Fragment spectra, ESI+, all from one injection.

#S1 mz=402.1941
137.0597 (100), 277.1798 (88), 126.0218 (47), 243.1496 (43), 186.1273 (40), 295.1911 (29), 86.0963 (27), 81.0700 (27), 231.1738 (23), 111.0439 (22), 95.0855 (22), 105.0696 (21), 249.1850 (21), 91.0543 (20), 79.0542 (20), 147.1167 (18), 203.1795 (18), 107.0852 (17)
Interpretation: Candidate ion formulas, none certain: C19H32NO6S+ 0.84. Under C19H32NO6S+: fragments: 295.1911 C17H27O4+, 277.1798 C17H25O3+, 249.1850 C16H25O2+, 231.1738 C16H23O+, 203.1795 C15H23+, 186.1273 C13H16N+, 147.1167 C11H15+, 137.0597 C8H9O2+, 126.0218 C2H8NO3S+, 111.0439 C6H7O2+, 107.0852 C8H11+, 105.0696 C8H9+, 95.0855 C7H11+, 91.0543 C7H7+, 86.0963 C5H12N+, 81.0700 C6H9+, 79.0542 C6H7+. Elutes at 4.3 min.

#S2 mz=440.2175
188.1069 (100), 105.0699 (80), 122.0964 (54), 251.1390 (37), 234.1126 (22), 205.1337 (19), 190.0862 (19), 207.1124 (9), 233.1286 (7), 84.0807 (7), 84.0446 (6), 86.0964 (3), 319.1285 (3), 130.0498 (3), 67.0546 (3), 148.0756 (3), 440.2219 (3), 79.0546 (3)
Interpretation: Tentative composition C24H30N3O5+. This ion alone may not settle the call. Confidence 0.66. Elutes at 4.3 min.
Peaks:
84.0446 C4H6NO+
84.0807 C5H10N+
105.0699 C8H9+
122.0964 C8H12N+
188.1069 C12H14NO+
190.0862 C11H12NO2+
205.1337 C12H17N2O+
207.1124 C11H15N2O2+
233.1286 C13H17N2O2+
234.1126 C13H16NO3+
251.1390 C13H19N2O3+ (loss of C11H11NO2)
440.2219 C24H30N3O5+ precursor

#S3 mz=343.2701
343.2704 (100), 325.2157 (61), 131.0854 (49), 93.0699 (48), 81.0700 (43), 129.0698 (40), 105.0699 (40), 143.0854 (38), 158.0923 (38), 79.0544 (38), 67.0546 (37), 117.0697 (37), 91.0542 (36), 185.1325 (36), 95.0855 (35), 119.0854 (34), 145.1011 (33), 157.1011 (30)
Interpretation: Likely formula C17H34N4O3 ([M+H]+, ion C17H35N4O3+). Class: Carboxylic acids and derivatives. This scan alone may not settle the call. Confidence 0.89. Elutes at 4.7 min.
Possible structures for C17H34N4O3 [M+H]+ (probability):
Arg-C11:0, CCCCCCCCCCC(=O)NC(CCCNC(=N)N)C(=O)O (in silico) (0.22)
none of these (0.78)
Peaks:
67.0546 C5H7+
79.0544 C6H7+
81.0700 C6H9+
91.0542 C7H7+
93.0699 C7H9+
95.0855 C7H11+
105.0699 C8H9+
117.0697 C9H9+
119.0854 C9H11+
129.0698 C10H9+
131.0854 C10H11+
143.0854 C11H11+
145.1011 C11H13+ (loss of C6H22N4O3)
157.1011 C12H13+ (loss of C5H22N4O3)
158.0923 C6H12N3O2+ (loss of C11H23NO)
185.1325 C14H17+ (loss of C3H18N4O3)
343.2704 C17H35N4O3+ precursor

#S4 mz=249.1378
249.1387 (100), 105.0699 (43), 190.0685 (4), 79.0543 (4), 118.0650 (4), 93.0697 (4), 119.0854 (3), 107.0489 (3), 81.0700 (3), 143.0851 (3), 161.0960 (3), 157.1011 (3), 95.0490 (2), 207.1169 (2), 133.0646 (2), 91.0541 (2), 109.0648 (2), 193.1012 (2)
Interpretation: By mass alone: 157.1011 C12H13+, 143.0851 C11H11+, 119.0854 C9H11+, 118.0650 C8H8N+, 105.0699 C8H9+, 93.0697 C7H9+, 91.0541 C7H7+, 81.0700 C6H9+, 79.0543 C6H7+. Elutes at 4.1 min.

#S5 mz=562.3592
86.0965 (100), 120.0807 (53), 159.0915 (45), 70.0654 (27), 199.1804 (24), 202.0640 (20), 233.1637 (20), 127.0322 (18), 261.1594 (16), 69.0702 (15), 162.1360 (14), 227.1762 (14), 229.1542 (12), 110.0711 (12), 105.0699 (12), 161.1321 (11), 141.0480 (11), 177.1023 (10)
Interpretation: By mass alone: 161.1321 C12H17+, 159.0915 C10H11N2+, 120.0807 C8H10N+, 110.0711 C5H8N3+, 105.0699 C8H9+, 86.0965 C5H12N+, 70.0654 C4H8N+, 69.0702 C5H9+. Elutes at 4.2 min.

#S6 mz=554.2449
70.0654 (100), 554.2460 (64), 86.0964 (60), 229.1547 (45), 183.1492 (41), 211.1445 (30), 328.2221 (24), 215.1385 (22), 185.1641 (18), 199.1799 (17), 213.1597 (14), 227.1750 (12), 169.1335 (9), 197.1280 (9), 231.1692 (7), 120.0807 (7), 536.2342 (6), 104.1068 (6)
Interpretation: By mass alone: 169.1335 C9H17N2O+, 120.0807 C8H10N+, 104.1068 C5H14NO+, 86.0964 C5H12N+, 70.0654 C4H8N+. Elutes at 3.9 min.

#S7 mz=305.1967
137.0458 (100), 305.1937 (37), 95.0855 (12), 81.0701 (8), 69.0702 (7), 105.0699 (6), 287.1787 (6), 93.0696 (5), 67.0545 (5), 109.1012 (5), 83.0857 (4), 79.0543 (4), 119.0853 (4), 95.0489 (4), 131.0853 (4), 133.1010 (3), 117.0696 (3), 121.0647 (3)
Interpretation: Candidate ion formulas, none certain: C16H25N4O2+ 0.24. By mass alone: 137.0458 C5H5N4O+, 109.1012 C8H13+, 105.0699 C8H9+, 95.0855 C7H11+, 93.0696 C7H9+, 81.0701 C6H9+, 69.0702 C5H9+, 67.0545 C5H7+. Elutes at 4.6 min.

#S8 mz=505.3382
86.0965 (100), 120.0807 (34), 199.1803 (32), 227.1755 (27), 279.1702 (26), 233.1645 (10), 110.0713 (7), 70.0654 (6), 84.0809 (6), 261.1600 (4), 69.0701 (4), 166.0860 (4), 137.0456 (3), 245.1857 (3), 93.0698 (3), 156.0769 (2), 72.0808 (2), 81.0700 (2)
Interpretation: Tentatively CC(C)CC(N)C(=O)NC(CC(C)C)C(=O)NC(CC(C)C)C(=O)NC(Cc1ccccc1)C(=O)O or a related isomer (C27H44N4O5, [M+H]+). Class: Polypeptides. Confidence 0.52. Elutes at 4.2 min.
Possible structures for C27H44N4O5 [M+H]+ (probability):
CC(C)CC(N)C(=O)NC(CC(C)C)C(=O)NC(CC(C)C)C(=O)NC(Cc1ccccc1)C(=O)O (0.15)
CCC(C)C(N)C(=O)NC(C(=O)NC(C(=O)NC(Cc1ccccc1)C(=O)O)C(C)CC)C(C)CC (0.06)
none of these (0.79)
Peaks:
70.0654 C4H8N+
84.0809 C5H10N+
86.0965 C5H12N+
110.0713 C5H8N3+
120.0807 C8H10N+
199.1803 C11H23N2O+
227.1755 C12H23N2O2+
233.1645 C14H21N2O+
261.1600 C15H21N2O2+
279.1702 C15H23N2O3+

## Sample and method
Source given for the study: environmental samples
Instrument: Q Exactive
Study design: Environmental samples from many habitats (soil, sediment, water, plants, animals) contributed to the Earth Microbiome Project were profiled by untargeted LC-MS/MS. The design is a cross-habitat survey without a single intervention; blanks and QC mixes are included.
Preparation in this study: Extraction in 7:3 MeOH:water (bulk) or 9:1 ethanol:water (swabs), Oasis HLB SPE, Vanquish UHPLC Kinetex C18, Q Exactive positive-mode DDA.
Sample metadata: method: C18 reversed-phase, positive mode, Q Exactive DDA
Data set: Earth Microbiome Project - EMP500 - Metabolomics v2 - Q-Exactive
